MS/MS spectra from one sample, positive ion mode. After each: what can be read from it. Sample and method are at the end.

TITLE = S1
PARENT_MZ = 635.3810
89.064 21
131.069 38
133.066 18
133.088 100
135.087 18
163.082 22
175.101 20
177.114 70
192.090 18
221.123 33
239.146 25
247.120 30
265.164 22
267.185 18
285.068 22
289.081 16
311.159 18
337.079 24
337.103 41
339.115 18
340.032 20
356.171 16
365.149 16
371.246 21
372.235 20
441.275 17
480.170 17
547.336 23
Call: Likely HO-PEG14-OH, OCCOCCOCCOCCOCCOCCOCCOCCOCCOCCOCCOCCOCCOCCO (C28H58O15, [M+H]+). Retention time: 3.0 min.

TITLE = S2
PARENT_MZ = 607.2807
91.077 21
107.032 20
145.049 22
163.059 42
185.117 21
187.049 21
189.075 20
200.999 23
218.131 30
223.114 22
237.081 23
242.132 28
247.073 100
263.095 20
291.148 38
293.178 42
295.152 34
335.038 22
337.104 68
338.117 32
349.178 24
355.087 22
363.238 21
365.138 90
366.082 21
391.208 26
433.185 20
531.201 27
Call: C31H43O12+; most likely C31H42O12 as [M+H]+. No structure assigned. A better scan would help confirm this. Retention time: 3.9 min.

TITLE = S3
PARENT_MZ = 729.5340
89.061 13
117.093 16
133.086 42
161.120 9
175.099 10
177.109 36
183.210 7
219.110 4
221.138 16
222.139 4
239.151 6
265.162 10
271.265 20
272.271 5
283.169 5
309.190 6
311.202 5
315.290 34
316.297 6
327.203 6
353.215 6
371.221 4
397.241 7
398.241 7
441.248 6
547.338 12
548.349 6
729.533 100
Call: C37H77O13+; most likely C37H76O13 as [M+H]+. No structure assigned. Retention time: 6.7 min.
Possible structures for C37H76O13 [M+H]+ (probability): CCCCCCCCCCCCCOCCOCCOCCOCCOCCOCCOCCOCCOCCOCCOCCOCCO, p=0.20; CC(C)CCCCCCCCCCOCCOCCOCCOCCOCCOCCOCCOCCOCCOCCOCCOCCO, p=0.04; other, p=0.76

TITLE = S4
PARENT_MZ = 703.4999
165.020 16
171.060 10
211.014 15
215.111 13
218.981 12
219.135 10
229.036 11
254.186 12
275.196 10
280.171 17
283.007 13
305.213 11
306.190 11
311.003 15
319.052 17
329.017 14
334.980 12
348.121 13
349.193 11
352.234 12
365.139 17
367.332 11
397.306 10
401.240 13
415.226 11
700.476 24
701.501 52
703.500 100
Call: Ion formula probably C36H72NaO11+. This ion alone may not settle the call. Retention time: 8.1 min.

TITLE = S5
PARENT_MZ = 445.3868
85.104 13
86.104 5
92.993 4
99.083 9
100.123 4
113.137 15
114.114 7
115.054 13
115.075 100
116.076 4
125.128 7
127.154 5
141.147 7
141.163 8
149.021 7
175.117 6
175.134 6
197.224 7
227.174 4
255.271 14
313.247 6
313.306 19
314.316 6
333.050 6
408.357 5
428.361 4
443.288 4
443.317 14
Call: Formula candidates: C27H49N4O+ (43% of fragment height); C26H53O5+ (32% of fragment height). Low-mass fragments fit 141.163 C10H21+. Retention time: 9.1 min.

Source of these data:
Species: Homo sapiens
MS platform: maXis
Run details: treatment: decomposition of donor body outdoors; extract: 80% methanol; method: reverse phase C18, positive ESI, maXis II; clinical group: deceased; material: skin swab
Study: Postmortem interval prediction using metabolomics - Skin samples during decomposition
